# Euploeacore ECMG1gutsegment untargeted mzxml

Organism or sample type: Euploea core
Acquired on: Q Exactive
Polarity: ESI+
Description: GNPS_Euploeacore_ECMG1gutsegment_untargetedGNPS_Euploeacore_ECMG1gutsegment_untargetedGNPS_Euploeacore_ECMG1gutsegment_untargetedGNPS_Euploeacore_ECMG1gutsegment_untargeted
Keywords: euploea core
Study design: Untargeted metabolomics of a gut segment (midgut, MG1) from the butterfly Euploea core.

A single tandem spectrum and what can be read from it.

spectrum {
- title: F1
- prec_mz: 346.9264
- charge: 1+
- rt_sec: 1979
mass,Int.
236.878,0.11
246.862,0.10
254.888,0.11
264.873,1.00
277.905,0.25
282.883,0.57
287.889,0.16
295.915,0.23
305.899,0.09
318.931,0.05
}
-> Reads as inorganic or metal-containing ion.
